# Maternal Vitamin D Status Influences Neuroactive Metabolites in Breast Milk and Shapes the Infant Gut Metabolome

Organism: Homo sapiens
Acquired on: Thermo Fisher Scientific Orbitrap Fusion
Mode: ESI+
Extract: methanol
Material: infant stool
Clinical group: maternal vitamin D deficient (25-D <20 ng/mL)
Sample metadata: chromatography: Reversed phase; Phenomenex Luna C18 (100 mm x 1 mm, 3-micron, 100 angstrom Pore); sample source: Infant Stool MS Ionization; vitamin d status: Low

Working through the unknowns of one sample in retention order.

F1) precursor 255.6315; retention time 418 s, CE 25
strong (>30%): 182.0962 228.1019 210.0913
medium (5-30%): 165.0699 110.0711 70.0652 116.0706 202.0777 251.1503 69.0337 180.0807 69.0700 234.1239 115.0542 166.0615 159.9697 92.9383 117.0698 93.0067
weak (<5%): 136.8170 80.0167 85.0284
Unknown. The spectrum may be mixed.

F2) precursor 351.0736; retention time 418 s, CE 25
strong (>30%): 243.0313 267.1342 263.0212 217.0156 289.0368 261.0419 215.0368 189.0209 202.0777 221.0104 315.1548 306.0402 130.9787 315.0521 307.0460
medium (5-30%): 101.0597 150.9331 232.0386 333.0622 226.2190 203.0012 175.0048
Neutral losses: H2O to 333.0622, 2 H2O to 315.0521, C6H10O5 to 189.0209. Fragments with one fitting formula: 101.0597 C5H9O2+.

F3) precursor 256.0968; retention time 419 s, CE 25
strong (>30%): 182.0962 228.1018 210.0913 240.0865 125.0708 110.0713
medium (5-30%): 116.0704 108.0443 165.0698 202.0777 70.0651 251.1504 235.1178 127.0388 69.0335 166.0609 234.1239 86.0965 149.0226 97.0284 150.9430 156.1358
Neutral losses: CO to 228.1018, CH2O2 to 210.0913, C2H2O3 to 182.0962. Formula candidates: C15H14NO3+ (60% of fragment height). The first would be C15H13NO3 as [M+H]+. If C15H14NO3+: assigned ions: 228.1018 C14H14NO2+, 210.0913 C14H12NO+, 182.0962 C13H12N+, 165.0698 C13H9+, 149.0226 C8H5O3+, 127.0388 C6H7O3+, 108.0443 C6H6NO+, 97.0284 C5H5O2+, 70.0651 C4H8N+, 69.0335 C4H5O+. The spectrum may be mixed.

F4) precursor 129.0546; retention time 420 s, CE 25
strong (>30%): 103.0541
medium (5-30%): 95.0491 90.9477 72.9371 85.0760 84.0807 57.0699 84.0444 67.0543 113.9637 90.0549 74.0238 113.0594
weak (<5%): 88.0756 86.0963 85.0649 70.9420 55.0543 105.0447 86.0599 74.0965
Fragments with one fitting formula: 113.0594 C6H9O2+, 95.0491 C6H7O+, 84.0444 C4H6NO+, 74.0238 C2H4NO2+, 67.0543 C5H7+, 57.0699 C4H9+.

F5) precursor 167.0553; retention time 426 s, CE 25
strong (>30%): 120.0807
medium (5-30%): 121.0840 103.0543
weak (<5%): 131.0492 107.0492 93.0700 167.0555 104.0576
Reads as siloxane background ion. This scan alone may not settle the call. Estimated probability 0.93. The spectrum may be mixed.

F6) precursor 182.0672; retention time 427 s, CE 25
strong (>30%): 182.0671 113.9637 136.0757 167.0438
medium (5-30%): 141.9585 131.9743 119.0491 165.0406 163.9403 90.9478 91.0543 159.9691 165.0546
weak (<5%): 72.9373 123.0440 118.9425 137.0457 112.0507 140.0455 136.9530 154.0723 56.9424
Tentative composition C6H8N5O2+. This spectrum alone may not be enough to confirm it.

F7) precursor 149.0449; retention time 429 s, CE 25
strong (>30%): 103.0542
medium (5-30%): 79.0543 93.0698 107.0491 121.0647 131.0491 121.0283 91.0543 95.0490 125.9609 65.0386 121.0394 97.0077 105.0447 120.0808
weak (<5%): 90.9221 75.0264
Fragments with one fitting formula: 105.0447 C6H5N2+, 95.0490 C6H7O+, 79.0543 C6H7+. The spectrum may be mixed.

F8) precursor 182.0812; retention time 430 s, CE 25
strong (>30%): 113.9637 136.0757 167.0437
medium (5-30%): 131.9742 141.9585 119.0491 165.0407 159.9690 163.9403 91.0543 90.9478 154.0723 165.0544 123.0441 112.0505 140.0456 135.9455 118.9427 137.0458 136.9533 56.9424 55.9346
The ion is C9H12NO3+. The spectrum may be mixed.

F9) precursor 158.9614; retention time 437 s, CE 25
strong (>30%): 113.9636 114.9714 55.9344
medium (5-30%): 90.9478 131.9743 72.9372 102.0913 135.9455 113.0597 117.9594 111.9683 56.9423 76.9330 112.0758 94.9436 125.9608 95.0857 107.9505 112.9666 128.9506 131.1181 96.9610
Reads as inorganic or metal-containing ion. Estimated probability 0.80.

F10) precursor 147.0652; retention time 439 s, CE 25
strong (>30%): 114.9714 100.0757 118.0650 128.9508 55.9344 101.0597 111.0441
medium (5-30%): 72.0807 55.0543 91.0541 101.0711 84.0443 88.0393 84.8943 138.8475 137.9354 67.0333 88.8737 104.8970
The ion is C6H11O4+. Some main peaks are unassigned, so the spectrum may be mixed.

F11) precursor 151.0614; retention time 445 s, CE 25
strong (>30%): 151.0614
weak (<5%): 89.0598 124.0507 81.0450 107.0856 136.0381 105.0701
The ion is C6H7N4O+.

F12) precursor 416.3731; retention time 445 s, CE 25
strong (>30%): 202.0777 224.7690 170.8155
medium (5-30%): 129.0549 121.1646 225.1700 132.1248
Tentative composition C24H50NO4+. Some main peaks are unassigned, so the spectrum may be mixed.

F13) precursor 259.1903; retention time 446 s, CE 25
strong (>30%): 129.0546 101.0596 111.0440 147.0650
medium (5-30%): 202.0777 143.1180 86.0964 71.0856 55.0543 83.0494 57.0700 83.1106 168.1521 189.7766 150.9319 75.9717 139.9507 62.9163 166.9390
Fragments with one fitting formula: 147.0650 C6H11O4+, 129.0546 C6H9O3+, 101.0596 C5H9O2+, 86.0964 C5H12N+, 83.0494 C5H7O+, 71.0856 C5H11+, 57.0700 C4H9+, 55.0543 C4H7+. Often a marker: 86.0964 (leucine or isoleucine immonium); isomers are possible.

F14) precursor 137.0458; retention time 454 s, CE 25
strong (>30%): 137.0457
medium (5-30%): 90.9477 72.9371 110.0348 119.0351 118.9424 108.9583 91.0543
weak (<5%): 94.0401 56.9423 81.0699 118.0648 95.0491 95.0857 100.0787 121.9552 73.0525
Tentative composition C5H5N4O+.

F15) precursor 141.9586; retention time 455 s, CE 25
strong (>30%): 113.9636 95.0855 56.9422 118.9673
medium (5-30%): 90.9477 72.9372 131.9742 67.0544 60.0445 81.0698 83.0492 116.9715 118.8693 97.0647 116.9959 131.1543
Reads as inorganic or metal-containing ion. Estimated probability 0.80.

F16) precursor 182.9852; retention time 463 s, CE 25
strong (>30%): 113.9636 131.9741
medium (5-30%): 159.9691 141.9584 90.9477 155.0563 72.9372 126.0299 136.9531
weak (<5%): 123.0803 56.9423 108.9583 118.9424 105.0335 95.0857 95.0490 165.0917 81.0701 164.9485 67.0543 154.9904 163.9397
Reads as inorganic or metal-containing ion. Estimated probability 0.80. The spectrum may be mixed.

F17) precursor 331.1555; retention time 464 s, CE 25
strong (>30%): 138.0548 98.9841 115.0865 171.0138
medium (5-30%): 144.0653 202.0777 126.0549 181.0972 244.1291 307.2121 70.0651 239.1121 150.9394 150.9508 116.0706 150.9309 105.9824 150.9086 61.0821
Fragments with one fitting formula: 126.0549 C6H8NO2+, 116.0706 C5H10NO2+, 115.0865 C5H11N2O+, 70.0651 C4H8N+.

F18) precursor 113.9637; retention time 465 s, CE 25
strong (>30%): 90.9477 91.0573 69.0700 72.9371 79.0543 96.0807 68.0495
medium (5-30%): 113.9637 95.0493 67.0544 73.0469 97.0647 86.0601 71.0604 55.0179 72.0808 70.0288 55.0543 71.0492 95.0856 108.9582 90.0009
Not annotated.

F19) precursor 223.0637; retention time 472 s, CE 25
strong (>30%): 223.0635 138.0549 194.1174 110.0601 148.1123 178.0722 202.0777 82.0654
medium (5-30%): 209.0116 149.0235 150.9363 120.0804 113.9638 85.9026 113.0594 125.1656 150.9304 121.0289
Fragments with one fitting formula: 120.0804 C8H10N+, 113.0594 C6H9O2+, 110.0601 C6H8NO+, 82.0654 C5H8N+. Often a marker: 120.0804 (phenylalanine immonium); isomers are possible.

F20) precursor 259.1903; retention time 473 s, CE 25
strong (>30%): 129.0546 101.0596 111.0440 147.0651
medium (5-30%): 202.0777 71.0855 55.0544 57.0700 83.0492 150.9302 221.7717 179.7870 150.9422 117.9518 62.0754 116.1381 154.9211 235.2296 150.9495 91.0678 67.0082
Likely Mono(2-ethylhexyl) adipate, CCCCC(CC)COC(=O)CCCCC(=O)O or a close isomer (C14H26O4, [M+H]+). Likely class: Fatty Acyls. Estimated probability 0.81.
Peaks: m/z 55.0544 C4H7+; m/z 57.0700 C4H9+; m/z 71.0855 C5H11+; m/z 83.0492 C5H7O+; m/z 101.0596 C5H9O2+; m/z 111.0440 C6H7O2+; m/z 129.0546 C6H9O3+; m/z 147.0651 C6H11O4+
Ranked candidates for C14H26O4 [M+H]+: Mono(2-ethylhexyl) adipate, CCCCC(CC)COC(=O)CCCCC(=O)O, p=20%; Diisobutyl adipate, CC(C)COC(=O)CCCCC(=O)OCC(C)C, p=4%; other, p=76%

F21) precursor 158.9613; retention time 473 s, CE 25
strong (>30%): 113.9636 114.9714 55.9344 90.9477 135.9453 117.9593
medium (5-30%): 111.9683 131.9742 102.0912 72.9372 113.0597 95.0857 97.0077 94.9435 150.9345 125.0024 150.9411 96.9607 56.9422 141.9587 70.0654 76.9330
Reads as inorganic or metal-containing ion. Estimated probability 0.80.

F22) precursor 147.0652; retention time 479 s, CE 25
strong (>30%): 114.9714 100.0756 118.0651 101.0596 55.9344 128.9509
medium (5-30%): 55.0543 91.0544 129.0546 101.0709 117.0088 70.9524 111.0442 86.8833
The ion is C6H11O4+. Some main peaks are unassigned, so the spectrum may be mixed.
